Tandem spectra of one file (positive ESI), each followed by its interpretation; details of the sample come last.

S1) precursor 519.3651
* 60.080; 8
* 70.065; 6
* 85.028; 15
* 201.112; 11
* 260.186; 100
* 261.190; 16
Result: The ion at 260.186 would be the monomer if this is a proton-bound dimer. Fragments with one fitting formula: 85.028 C4H5O2+, 70.065 C4H8N+, 60.080 C3H10N+. Often a marker: 85.028 (the acylcarnitine marker); isomers are possible. tR 9.7 min.

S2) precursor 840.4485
* 70.066; 17
* 72.080; 27 [C4H10N+]
* 86.098; 13
* 110.072; 51 [C5H8N3+]
* 213.089; 9
* 231.091; 8 [C16H11N2+]
* 267.108; 16
* 439.229; 8
* 467.226; 44
* 468.232; 11
* 511.285; 23
* 512.292; 10
* 596.266; 60
* 597.276; 28 [C27H41N4O11+]
* 709.353; 48
* 710.362; 18
* 711.363; 9 [C31H51N8O11+]
* 840.445; 100 [C37H62N9O13+ precursor]
Result: Ion formula probably C37H62N9O13+. Confidence 0.62. tR 9.7 min.

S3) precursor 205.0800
* 120.082; 4
* 163.031; 4
* 164.040; 100 [C8H8N2S+•]
* 165.042; 11
* 166.041; 4
* 205.080; 18 [C11H13N2S+ precursor]
Result: Likely formula C11H12N2S ([M+H]+, ion C11H13N2S+). A better scan would help confirm this. Confidence 0.86. tR 9.8 min.

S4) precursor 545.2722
* 70.065; 8 [C4H8N+]
* 72.079; 9
* 86.095; 13 [C5H12N+]
* 110.071; 100 [C5H8N3+]
* 111.076; 12
* 138.067; 4 [C6H8N3O+]
* 223.150; 4 [C6H19N6O3+]
* 285.141; 5 [C8H21N4O7+]
* 303.146; 34
* 304.148; 11
* 352.199; 3
* 380.194; 16
* 381.198; 5
* 387.734; 4
* 398.209; 4
* 399.205; 3
* 509.255; 4
* 545.273; 14 [C26H37N6O7+ precursor]
Result: Likely formula C26H36N6O7 ([M+H]+, ion C26H37N6O7+). Confidence 0.88. tR 9.8 min.

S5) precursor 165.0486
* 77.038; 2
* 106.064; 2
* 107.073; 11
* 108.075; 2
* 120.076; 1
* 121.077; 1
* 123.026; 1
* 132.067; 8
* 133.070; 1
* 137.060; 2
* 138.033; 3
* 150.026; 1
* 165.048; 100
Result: Ion formula probably C8H9N2S+. The call may need more than this one scan. tR 10.1 min.

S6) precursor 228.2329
* 55.051; 2
* 57.069; 8 [C4H9+]
* 62.059; 47 [C2H8NO+]
* 66.026; 3
* 69.068; 2
* 79.052; 4
* 83.085; 16 [C6H11+]
* 97.099; 9
* 111.116; 3 [C8H15+]
* 112.119; 3
* 130.121; 3
* 159.092; 4
* 228.233; 100 [C14H30NO+ precursor]
Result: Likely formula C14H29NO ([M+H]+, ion C14H30NO+). A better scan would help confirm this. Confidence 0.91. tR 10.2 min.
Ranked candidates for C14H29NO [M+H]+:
  2-(cyclododecylamino)ethanol, OCCNC1CCCCCCCCCCC1, p=0.38
  2-(dodec-1-enylamino)ethanol, CCCCCCCCCCC=CNCCO, p=0.07
  none of these, p=0.55

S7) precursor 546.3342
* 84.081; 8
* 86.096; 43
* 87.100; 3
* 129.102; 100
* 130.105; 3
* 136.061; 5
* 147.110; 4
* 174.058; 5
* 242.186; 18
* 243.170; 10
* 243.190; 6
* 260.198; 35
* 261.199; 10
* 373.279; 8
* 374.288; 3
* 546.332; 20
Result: Fragments with one fitting formula: 86.096 C5H12N+, 84.081 C5H10N+. Often a marker: 86.096 (leucine or isoleucine immonium); isomers are possible. tR 10.7 min.

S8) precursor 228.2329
* 55.053; 5
* 57.069; 7 [C4H9+]
* 62.059; 16
* 69.071; 27 [C5H9+]
* 70.074; 6
* 83.084; 6
* 88.075; 6 [C4H10NO+]
* 91.052; 1
* 97.102; 6
* 111.080; 3 [C7H11O+]
* 111.117; 5 [C8H15+]
* 118.062; 1
* 125.130; 4
* 214.050; 2
* 228.233; 100 [C14H30NO+ precursor]
Result: Ion formula probably C14H30NO+. The call may need more than this one scan. Confidence 0.80. tR 10.8 min.

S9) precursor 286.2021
* 55.052; 5
* 60.080; 18 [C3H10N+]
* 85.028; 100 [C4H5O2+]
* 125.095; 5
* 144.099; 6
* 227.123; 3
* 286.202; 16 [C15H28NO4+ precursor]
Result: Ion formula probably C15H28NO4+. The call may need more than this one scan. Confidence 0.69. tR 11.0 min.

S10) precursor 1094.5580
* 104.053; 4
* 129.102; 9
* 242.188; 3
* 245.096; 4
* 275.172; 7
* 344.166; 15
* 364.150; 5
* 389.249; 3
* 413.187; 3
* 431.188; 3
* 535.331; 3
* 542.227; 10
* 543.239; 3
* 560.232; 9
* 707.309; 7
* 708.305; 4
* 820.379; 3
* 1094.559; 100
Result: No confident match or formula. tR 11.2 min.

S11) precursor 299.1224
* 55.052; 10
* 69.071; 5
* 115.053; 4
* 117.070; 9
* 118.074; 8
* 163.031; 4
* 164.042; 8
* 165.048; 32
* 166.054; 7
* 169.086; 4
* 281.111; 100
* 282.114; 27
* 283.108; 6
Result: Precursor loses H2O to 281.111. Ranked ion formulas (unconfirmed): C17H19N2OS+, score 0.62. If right, neutral C17H18N2OS, [M+H]+. Under C17H19N2OS+: peaks explained: 281.111 C17H17N2S+, 165.048 C8H9N2S+, 117.070 C9H9+, 69.071 C5H9+. tR 11.4 min.

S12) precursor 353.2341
* 55.054; 15 [C4H7+]
* 71.083; 17
* 83.048; 19 [C5H7O+]
* 83.086; 11 [C6H11+]
* 91.055; 11
* 93.069; 22 [C7H9+]
* 99.083; 15
* 101.059; 100 [C5H9O2+]
* 105.068; 10
* 111.042; 53
* 119.084; 11
* 120.087; 12
* 129.053; 21
* 143.089; 10
* 157.100; 18 [C12H13+]
* 181.082; 13
* 185.100; 11
* 189.158; 11
Result: Likely formula C20H32O5 ([M+H]+, ion C20H33O5+). A better scan would help confirm this. Confidence 0.78. tR 11.8 min.
Ranked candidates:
  PGI2, CCCCCC(O)C=CC1C(O)CC2OC(=CCCCC(=O)O)CC21 as [M+H]+, p=0.27
  6,15-diketo-13,14-dihydroprostaglandinf1alpha, CCCCCC(=O)CCC1C(O)CC(O)C1CC(=O)CCCCC(=O)O as [M+H-H2O]+, p=0.14
  none of these, p=0.59

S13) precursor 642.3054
* 76.020; 6
* 145.059; 10
* 162.020; 9
* 179.050; 100 [C13H7O+]
* 181.046; 7 [C4H9N2O6+]
* 189.031; 7
* 215.142; 14 [C15H19O+]
* 233.056; 20 [C11H9N2O4+]
* 235.052; 6
* 274.099; 6 [C14H16N3OS+]
* 299.199; 27 [C20H27O2+]
* 300.200; 6
* 301.206; 8
* 308.092; 31
* 317.213; 17
* 392.228; 11 [C18H34NO8+]
* 477.240; 9
* 624.300; 6
Result: [M+H]+ of C30H47N3O10S; a weak lead is prostaglandin A2-S-(R)-glutathione, CCCCCC(O)C=CC1C(SCC(NC(=O)CCC(N)C(=O)O)C(=O)NCC(=O)O)CC(=O)C1CC=CCCCC(=O)O or something close to it. Confidence 0.50. tR 12.0 min.
Ranked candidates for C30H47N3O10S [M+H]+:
  prostaglandin J2-S-(S)-glutathione, CCCCCC(O)C=CC1C(=O)CC(SCC(NC(=O)CCC(N)C(=O)O)C(=O)NCC(=O)O)C1CC=CCCCC(=O)O, p=0.28
  prostaglandin A2-S-(R)-glutathione, CCCCCC(O)C=CC1C(SCC(NC(=O)CCC(N)C(=O)O)C(=O)NCC(=O)O)CC(=O)C1CC=CCCCC(=O)O, p=0.18
  none of these, p=0.54

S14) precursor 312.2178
* 60.081; 16 [C3H10N+]
* 67.053; 8 [C5H7+]
* 69.033; 5 [C4H5O+]
* 81.069; 5 [C6H9+]
* 85.028; 100 [C4H5O2+]
* 86.030; 5
* 107.083; 4
* 109.100; 12 [C8H13+]
* 123.115; 9
* 133.103; 4
* 144.098; 7
* 151.109; 6
* 253.150; 4
* 255.112; 4
* 312.216; 15 [C17H30NO4+ precursor]
Result: Probably CAR 10:2, C17H29NO4, as [M+H]+. Confidence 0.72. tR 12.2 min.

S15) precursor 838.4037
* 72.081; 33 [C4H10N+]
* 104.053; 26 [C4H10NS+]
* 132.100; 9
* 245.097; 49
* 246.097; 11
* 279.171; 18 [C15H23N2O3+]
* 298.138; 11
* 316.171; 14
* 344.163; 100
* 345.165; 16
* 346.161; 11
* 364.145; 12
* 413.186; 43
* 414.191; 10
* 431.192; 14
* 542.229; 33
* 543.231; 8
* 560.238; 9 [C23H38N5O9S+]
Result: Ion formula probably C38H60N7O12S+. Confidence 0.69. tR 12.4 min.

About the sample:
Sample origin: Homo sapiens
Instrument: 6545 Q-TOF LC/MS
Run details: material: lung cancer cell lysate; strain: A549
Title: Metabolomics Workbench ST001610 - GNPS Control (DMSO 0.1%; v/v) and 10 uM DRB18 treated A549 lung cancer cells in vitro for 48 hours
Tags: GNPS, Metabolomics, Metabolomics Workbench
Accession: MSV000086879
